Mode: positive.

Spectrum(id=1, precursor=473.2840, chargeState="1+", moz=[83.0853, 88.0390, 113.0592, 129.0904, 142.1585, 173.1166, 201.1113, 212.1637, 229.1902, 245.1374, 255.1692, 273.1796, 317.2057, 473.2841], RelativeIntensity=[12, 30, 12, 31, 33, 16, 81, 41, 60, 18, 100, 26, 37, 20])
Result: Best ion formula, uncertain: C23H41N2O8+. Confidence 0.51. Observed at 268 s.
Fragment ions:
83.0853: C6H11+
88.0390: C3H6NO2+
113.0592: C6H9O2+
129.0904: C7H13O2+
142.1585: C9H20N+
173.1166: C9H17O3+
201.1113: C10H17O4+
212.1637: C12H22NO2+
229.1902: C12H25N2O2+
245.1374: C12H21O5+
255.1692: C13H23N2O3+
273.1796: C13H25N2O4+
317.2057: C15H29N2O5+
473.2841: C23H41N2O8+ (precursor)

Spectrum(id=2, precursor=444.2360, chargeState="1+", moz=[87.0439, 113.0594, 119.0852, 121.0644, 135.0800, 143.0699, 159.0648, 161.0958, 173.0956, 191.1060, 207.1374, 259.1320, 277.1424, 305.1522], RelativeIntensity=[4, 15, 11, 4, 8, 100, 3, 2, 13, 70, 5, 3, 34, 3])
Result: Likely C=C(C)C(=O)OCC(O)COc1ccc(C(C)(C)c2ccc(OCC3CO3)cc2)cc1 (C25H30O6, [M+NH4]+). Confidence 0.71. Observed at 269 s.
Possible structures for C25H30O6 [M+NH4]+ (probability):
0.71 C=C(C)C(=O)OCC(O)COc1ccc(C(C)(C)c2ccc(OCC3CO3)cc2)cc1
0.29 something else
Fragment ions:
113.0594: C6H9O2+
119.0852: C9H11+
121.0644: C8H9O+
135.0800: C9H11O+
143.0699: C7H11O3+ (*CC(O)COC(=O)C(=C)C)
173.0956: C12H13O+
191.1060: C12H15O2+ (*C(C)(C)c1ccc(OCC2CO2)cc1)
207.1374: C13H19O2+
277.1424: C16H21O4+ (*C(C)(C)c1ccc(OCC(O)COC(=O)C(=C)C)cc1)

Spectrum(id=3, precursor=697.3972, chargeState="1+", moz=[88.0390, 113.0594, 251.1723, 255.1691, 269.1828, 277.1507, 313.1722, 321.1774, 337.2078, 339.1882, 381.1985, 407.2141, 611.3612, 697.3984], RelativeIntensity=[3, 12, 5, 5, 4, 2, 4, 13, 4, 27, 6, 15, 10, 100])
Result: Best ion formula, uncertain: C32H58N4NaO11+. Confidence 0.53. Observed at 270 s.
Fragment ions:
88.0390: C3H6NO2+
113.0594: C6H9O2+
251.1723: C12H24N2NaO2+
255.1691: C13H23N2O3+
269.1828: C12H26N2NaO3+
339.1882: C15H28N2NaO5+
697.3984: C32H58N4NaO11+ (precursor)

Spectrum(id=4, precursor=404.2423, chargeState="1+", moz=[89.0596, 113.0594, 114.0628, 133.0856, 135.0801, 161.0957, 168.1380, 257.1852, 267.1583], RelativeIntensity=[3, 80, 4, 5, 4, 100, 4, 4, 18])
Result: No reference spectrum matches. Ranked ion formulas (unconfirmed): C23H34NO5+ 0.85. Assuming C23H34NO5+: assigned ions: 267.1583 C15H23O4+, 168.1380 C10H18NO+, 161.0957 C11H13O+, 135.0801 C9H11O+, 113.0594 C6H9O2+. Observed at 271 s.

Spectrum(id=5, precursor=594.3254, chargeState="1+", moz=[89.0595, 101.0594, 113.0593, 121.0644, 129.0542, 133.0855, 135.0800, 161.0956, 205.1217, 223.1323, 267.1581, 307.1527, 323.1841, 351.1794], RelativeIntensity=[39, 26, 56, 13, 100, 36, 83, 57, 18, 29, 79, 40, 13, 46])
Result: Ion C31H48NO10+, likely [M+NH4]+ of C31H44O10; structure open. Class: Benzene and substituted derivatives. Confidence 0.81. Observed at 272 s.
Fragment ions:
89.0595: C4H9O2+
101.0594: C5H9O2+
113.0593: C6H9O2+
121.0644: C8H9O+
129.0542: C6H9O3+
133.0855: C6H13O3+
135.0800: C9H11O+
161.0956: C11H13O+
205.1217: C13H17O2+
223.1323: C13H19O3+
267.1581: C15H23O4+
307.1527: C17H23O5+
323.1841: C18H27O5+
351.1794: C19H27O6+

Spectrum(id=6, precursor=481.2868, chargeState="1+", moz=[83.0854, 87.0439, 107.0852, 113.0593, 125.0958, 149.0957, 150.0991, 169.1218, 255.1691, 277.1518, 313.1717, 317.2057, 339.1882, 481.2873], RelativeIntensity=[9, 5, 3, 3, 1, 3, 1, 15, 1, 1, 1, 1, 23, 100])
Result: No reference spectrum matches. Ranked ion formulas (unconfirmed): C23H42N2NaO7+ 0.47. Small ions: 169.1218 C10H17O2+, 149.0957 C10H13O+, 125.0958 C8H13O+, 113.0593 C6H9O2+, 107.0852 C8H11+, 87.0439 C4H7O2+, 83.0854 C6H11+. Observed at 272 s.

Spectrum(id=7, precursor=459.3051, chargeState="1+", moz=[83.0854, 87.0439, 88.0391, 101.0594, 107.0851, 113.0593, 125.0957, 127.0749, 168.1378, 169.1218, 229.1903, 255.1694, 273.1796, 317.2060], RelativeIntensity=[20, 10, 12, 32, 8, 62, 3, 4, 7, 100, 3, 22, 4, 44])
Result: Best ion formula, uncertain: C23H43N2O7+. Confidence 0.51. Observed at 273 s.
Fragment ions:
83.0854: C6H11+
87.0439: C4H7O2+
88.0391: C3H6NO2+
101.0594: C5H9O2+
107.0851: C8H11+
113.0593: C6H9O2+
127.0749: C7H11O2+
168.1378: C10H18NO+
169.1218: C10H17O2+
255.1694: C13H23N2O3+
317.2060: C15H29N2O5+

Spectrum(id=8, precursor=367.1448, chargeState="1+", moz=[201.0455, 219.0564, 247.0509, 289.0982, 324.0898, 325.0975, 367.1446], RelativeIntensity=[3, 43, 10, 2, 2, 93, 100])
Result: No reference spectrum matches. Ranked ion formulas (unconfirmed): C23H24ClO2+ 0.52; C22H24O3P+ 0.19. Assuming C23H24ClO2+: fragment formulas: 325.0975 C20H18ClO2+, 247.0509 C14H12ClO2+, 219.0564 C13H12ClO+. Mass differences fit C3H6 to 325.0975. Observed at 274 s.

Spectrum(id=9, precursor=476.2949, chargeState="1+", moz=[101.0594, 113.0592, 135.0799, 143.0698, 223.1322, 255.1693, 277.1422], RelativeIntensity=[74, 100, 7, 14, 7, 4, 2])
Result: Ion C22H42N3O8+, likely [M+NH4]+ of C22H38N2O8; structure open. This ion alone may not settle the call. Confidence 0.81. Observed at 276 s.
Fragment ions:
101.0594: C5H9O2+
113.0592: C6H9O2+
135.0799: C9H11O+
143.0698: C7H11O3+
223.1322: C13H19O3+

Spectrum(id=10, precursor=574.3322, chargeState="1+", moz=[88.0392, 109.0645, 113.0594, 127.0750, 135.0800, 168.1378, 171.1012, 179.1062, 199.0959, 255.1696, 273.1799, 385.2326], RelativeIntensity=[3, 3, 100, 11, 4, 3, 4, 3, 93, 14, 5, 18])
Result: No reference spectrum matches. Ranked ion formulas (unconfirmed): C27H48N3O10+ 0.13. Small ions: 127.0750 C7H11O2+, 113.0594 C6H9O2+. Observed at 276 s.

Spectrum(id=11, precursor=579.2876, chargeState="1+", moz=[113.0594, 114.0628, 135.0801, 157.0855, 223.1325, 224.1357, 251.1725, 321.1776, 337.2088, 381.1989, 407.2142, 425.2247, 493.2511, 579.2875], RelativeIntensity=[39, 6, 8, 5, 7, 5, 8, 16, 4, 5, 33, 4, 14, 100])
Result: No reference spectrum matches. No confident formula. Small ions: 157.0855 C8H13O3+, 135.0801 C9H11O+, 113.0594 C6H9O2+. Observed at 277 s.

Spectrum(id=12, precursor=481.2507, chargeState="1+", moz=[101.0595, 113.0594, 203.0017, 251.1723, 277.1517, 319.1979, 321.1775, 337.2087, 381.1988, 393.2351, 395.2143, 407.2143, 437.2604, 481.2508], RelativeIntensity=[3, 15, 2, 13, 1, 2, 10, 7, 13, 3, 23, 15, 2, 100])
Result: Ion C22H38N2NaO8+, likely [M+Na]+ of C22H38N2O8; structure open. Confidence 0.87. Observed at 277 s.
Fragment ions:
101.0595: C5H9O2+
113.0594: C6H9O2+
251.1723: C12H24N2NaO2+
277.1517: C13H22N2NaO3+
319.1979: C16H28N2NaO3+
321.1775: C15H26N2NaO4+
337.2087: C16H30N2NaO4+
381.1988: C17H30N2NaO6+
393.2351: C19H34N2NaO5+ (loss of C3H4O3)
395.2143: C18H32N2NaO6+ (loss of C4H6O2)
407.2143: C19H32N2NaO6+ (loss of C3H6O2)
437.2604: C21H38N2NaO6+ (loss of CO2)
481.2508: C22H38N2NaO8+ (precursor)

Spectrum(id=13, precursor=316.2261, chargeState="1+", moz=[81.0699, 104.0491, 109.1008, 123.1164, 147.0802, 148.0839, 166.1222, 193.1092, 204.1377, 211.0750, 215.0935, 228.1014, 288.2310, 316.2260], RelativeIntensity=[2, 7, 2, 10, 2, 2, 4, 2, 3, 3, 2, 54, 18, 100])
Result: Best ion formula, uncertain: C20H30NO2+. Observed at 277 s.

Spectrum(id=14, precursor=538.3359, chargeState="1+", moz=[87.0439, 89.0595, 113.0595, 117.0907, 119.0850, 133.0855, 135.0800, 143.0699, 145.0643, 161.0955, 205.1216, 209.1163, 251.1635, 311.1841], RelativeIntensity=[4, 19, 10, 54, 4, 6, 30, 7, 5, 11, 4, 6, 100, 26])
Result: Best ion formula, uncertain: C29H48NO8+. Confidence 0.86. Observed at 279 s.
Fragment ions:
113.0595: C6H9O2+
117.0907: C6H13O2+
119.0850: C9H11+
135.0800: C9H11O+
143.0699: C7H11O3+
145.0643: C10H9O+
161.0955: C11H13O+
205.1216: C13H17O2+
209.1163: C12H17O3+
251.1635: C15H23O3+
311.1841: C17H27O5+

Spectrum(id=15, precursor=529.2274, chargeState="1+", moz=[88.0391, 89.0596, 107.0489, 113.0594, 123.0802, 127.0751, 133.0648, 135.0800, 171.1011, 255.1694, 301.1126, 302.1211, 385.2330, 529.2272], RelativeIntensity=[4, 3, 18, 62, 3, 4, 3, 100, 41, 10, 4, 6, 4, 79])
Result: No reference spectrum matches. Ranked ion formulas (unconfirmed): C26H33N4O8+ 0.12. Small ions: 171.1011 C9H15O3+, 135.0800 C9H11O+, 113.0594 C6H9O2+, 107.0489 C7H7O+. Observed at 280 s.

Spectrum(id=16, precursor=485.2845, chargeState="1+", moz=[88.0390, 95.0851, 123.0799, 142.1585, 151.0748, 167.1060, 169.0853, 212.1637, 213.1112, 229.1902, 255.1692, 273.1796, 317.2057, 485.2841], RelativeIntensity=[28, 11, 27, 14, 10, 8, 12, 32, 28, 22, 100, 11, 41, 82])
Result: Best ion formula, uncertain: C24H41N2O8+. Confidence 0.65. Observed at 280 s.
Fragment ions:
88.0390: C3H6NO2+
95.0851: C7H11+
123.0799: C8H11O+
142.1585: C9H20N+
151.0748: C9H11O2+
167.1060: C10H15O2+
169.0853: C9H13O3+
212.1637: C12H22NO2+
213.1112: C11H17O4+
229.1902: C12H25N2O2+
255.1692: C13H23N2O3+
273.1796: C13H25N2O4+
317.2057: C15H29N2O5+
485.2841: C24H41N2O8+ (precursor)

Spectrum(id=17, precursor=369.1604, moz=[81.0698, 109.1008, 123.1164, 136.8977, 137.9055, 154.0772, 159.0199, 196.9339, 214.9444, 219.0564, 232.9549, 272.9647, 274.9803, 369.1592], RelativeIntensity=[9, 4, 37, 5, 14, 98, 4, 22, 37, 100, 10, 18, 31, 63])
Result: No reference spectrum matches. No confident formula. Small ions: 123.1164 C9H15+, 81.0698 C6H9+. Observed at 282 s.

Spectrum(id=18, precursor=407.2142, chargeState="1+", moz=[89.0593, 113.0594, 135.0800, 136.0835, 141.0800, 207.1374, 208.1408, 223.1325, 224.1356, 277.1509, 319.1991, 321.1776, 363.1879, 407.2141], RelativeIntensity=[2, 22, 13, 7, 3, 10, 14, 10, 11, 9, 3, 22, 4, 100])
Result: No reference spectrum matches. No confident formula. Small ions: 135.0800 C9H11O+, 113.0594 C6H9O2+, 89.0593 C4H9O2+. Observed at 282 s.

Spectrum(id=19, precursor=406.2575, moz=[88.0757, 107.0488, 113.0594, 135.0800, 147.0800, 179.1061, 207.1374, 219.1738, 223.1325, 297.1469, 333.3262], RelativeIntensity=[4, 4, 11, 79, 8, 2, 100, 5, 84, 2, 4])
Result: [M+NH4]+ of C23H32O5; a weak lead is CCC(O)COc1ccc(C(C)(C)c2ccc(OCC(O)COC)cc2)cc1 or something close to it. Confidence 0.50. Observed at 282 s.
Possible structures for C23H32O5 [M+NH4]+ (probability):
0.36 CCC(O)COc1ccc(C(C)(C)c2ccc(OCC(O)COC)cc2)cc1
0.18 COCC(O)COc1ccc(C(C)(C)c2ccc(OCC(C)CO)cc2)cc1
0.06 CCOCCOc1ccc(C(C)(C)c2ccc(OCCOCCO)cc2)cc1
0.40 something else
Fragment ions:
107.0488: C7H7O+
113.0594: C6H9O2+
135.0800: C9H11O+
147.0800: C10H11O+
207.1374: C13H19O2+
219.1738: C15H23O+
223.1325: C13H19O3+

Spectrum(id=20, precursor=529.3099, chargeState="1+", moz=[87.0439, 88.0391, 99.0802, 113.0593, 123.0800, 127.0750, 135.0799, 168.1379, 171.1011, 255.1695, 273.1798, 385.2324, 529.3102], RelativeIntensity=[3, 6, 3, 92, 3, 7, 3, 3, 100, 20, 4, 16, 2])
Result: Best ion formula, uncertain: C26H45N2O9+. Confidence 0.51. Observed at 282 s.
Fragment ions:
88.0391: C3H6NO2+
113.0593: C6H9O2+
127.0750: C7H11O2+
171.1011: C9H15O3+
255.1695: C13H23N2O3+
273.1798: C13H25N2O4+
385.2324: C19H33N2O6+
529.3102: C26H45N2O9+ (precursor)

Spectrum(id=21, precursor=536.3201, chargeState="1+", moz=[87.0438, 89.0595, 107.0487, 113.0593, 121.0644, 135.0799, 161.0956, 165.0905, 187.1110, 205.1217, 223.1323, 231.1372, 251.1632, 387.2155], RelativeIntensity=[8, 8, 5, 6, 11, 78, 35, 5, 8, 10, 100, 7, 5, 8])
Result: Ion C29H46NO8+, likely [M+NH4]+ of C29H42O8; structure open. Confidence 0.86. Observed at 284 s.
Fragment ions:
87.0438: C4H7O2+
107.0487: C7H7O+
113.0593: C6H9O2+
121.0644: C8H9O+
135.0799: C9H11O+
161.0956: C11H13O+
165.0905: C10H13O2+
187.1110: C13H15O+
205.1217: C13H17O2+
223.1323: C13H19O3+
231.1372: C15H19O2+
251.1632: C15H23O3+
387.2155: C23H31O5+

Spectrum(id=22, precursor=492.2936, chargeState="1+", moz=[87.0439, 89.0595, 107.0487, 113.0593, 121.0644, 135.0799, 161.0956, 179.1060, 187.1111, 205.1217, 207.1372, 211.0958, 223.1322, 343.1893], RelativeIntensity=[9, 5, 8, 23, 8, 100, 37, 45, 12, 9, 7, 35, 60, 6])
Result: Ion C27H42NO7+, likely [M+NH4]+ of C27H38O7; structure open. Confidence 0.84. Observed at 284 s.
Fragment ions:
87.0439: C4H7O2+
107.0487: C7H7O+
113.0593: C6H9O2+
121.0644: C8H9O+
135.0799: C9H11O+
161.0956: C11H13O+
179.1060: C11H15O2+
187.1111: C13H15O+
205.1217: C13H17O2+
207.1372: C13H19O2+
211.0958: C11H15O4+
223.1322: C13H19O3+
343.1893: C21H27O4+

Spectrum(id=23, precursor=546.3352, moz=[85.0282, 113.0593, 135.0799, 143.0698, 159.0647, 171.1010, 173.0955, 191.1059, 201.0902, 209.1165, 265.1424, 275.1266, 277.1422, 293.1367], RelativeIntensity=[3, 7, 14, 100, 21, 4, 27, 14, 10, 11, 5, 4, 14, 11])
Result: Ion C26H48N3O9+, likely [M+NH4]+ of C26H44N2O9; structure open. This ion alone may not settle the call. Confidence 0.78. Observed at 284 s.
Fragment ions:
113.0593: C6H9O2+
135.0799: C9H11O+
143.0698: C7H11O3+
159.0647: C7H11O4+
171.1010: C9H15O3+
173.0955: C12H13O+
191.1059: C12H15O2+
201.0902: C13H13O2+
209.1165: C12H17O3+
265.1424: C15H21O4+
277.1422: C16H21O4+
293.1367: C16H21O5+

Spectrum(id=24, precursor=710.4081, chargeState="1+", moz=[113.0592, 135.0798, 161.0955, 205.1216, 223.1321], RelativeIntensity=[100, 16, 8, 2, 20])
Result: Ion C37H60NO12+, likely [M+NH4]+ of C37H56O12; structure open. Confidence 0.80. Observed at 286 s.
Possible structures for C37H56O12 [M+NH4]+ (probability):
0.13 C=C(C)C(=O)OCCOCCOCCOCCOCCOCCOCCOc1ccc(C(C)(C)c2ccc(OCCOCCO)cc2)cc1 (in silico)
0.04 C=C(C)C(=O)OCCOCCOCCOCCOCCOCCOc1ccc(C(C)(C)c2ccc(OCCOCCOCCO)cc2)cc1 (in silico)
0.83 something else
Fragment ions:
113.0592: C6H9O2+
135.0798: C9H11O+
161.0955: C11H13O+
223.1321: C13H19O3+

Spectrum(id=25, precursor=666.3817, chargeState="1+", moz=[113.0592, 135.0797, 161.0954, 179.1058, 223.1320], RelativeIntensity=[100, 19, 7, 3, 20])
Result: Ion C35H56NO11+, likely [M+NH4]+ of C35H52O11; structure open. Confidence 0.85. Observed at 287 s.
Possible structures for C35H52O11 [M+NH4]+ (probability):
0.08 C=C(C)C(=O)OCCOCCOCCOc1ccc(C(C)(C)c2ccc(OCCOCCOCCOCCOCCO)cc2)cc1 (in silico)
0.05 C=C(C)C(=O)OCCOCCOCCOCCOCCOCCOc1ccc(C(C)(C)c2ccc(OCCOCCO)cc2)cc1 (in silico)
0.87 something else
Fragment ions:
113.0592: C6H9O2+
135.0797: C9H11O+
161.0954: C11H13O+
223.1320: C13H19O3+

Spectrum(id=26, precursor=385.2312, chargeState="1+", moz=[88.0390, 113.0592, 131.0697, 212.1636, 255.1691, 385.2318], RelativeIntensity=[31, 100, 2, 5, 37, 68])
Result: [M+H]+ of C19H32N2O6; a weak lead is C=C(C)C(=O)OCCOC(=O)NC1CC(C)(C)CC(C)(CNC(=O)OC)C1 or something close to it. Confidence 0.51. Observed at 287 s.
Possible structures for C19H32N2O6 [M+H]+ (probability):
0.41 C=C(C)C(=O)OCCOC(=O)NC1CC(C)(C)CC(C)(CNC(=O)OC)C1
0.08 C=C(C)C(=O)OCCOC(=O)NCC1(C)CC(NC(=O)OC)CC(C)(C)C1 (in silico)
0.51 something else
Fragment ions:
88.0390: C3H6NO2+
113.0592: C6H9O2+
212.1636: C12H22NO2+
255.1691: C13H23N2O3+
385.2318: C19H33N2O6+ (precursor)

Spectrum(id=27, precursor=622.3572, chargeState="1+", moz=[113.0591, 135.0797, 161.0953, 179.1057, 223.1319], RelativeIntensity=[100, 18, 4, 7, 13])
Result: Best ion formula, uncertain: C33H52NO10+. Confidence 0.65. Observed at 288 s.
Possible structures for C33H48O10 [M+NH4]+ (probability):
0.15 C=C(C)C(=O)OCCOCCOCCOc1ccc(C(C)(C)c2ccc(OCCOCCOCCOCCO)cc2)cc1 (in silico)
0.85 something else
Fragment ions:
113.0591: C6H9O2+
135.0797: C9H11O+
161.0953: C11H13O+
179.1057: C11H15O2+
223.1319: C13H19O3+

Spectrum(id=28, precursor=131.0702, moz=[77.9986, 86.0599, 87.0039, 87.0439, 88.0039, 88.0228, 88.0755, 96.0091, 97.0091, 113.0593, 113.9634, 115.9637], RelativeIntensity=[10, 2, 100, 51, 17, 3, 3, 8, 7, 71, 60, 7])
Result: Ion C6H11O3+, likely [M+H]+ of C6H10O3; structure open. Some main peaks are unassigned, so the spectrum may be mixed. Observed at 288 s.

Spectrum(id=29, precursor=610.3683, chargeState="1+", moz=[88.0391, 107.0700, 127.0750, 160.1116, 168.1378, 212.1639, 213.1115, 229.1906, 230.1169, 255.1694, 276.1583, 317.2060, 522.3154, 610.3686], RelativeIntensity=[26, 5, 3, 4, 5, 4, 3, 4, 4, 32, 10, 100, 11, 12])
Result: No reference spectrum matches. Ranked ion formulas (unconfirmed): C31H52N3O9+ 0.59. Assuming C31H52N3O9+: assigned ions: 522.3154 C27H44N3O7+, 317.2060 C15H29N2O5+, 276.1583 C16H22NO3+, 255.1694 C13H23N2O3+, 229.1906 C12H25N2O2+, 168.1378 C10H18NO+, 160.1116 C11H14N+, 107.0700 C4H11O3+, 88.0391 C3H6NO2+. Observed at 289 s.

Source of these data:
Organism: Homo sapiens
Mass spectrometer: Q Exactive
Preparation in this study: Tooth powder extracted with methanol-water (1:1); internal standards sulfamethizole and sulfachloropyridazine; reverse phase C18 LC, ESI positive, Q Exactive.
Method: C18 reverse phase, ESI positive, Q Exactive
Extract: methanol-water (1:1)
Clinical group: no disease reported
Material: tooth powder
Data set: phase2 1000 teeth
Keywords: Teeth, Stains
Accession: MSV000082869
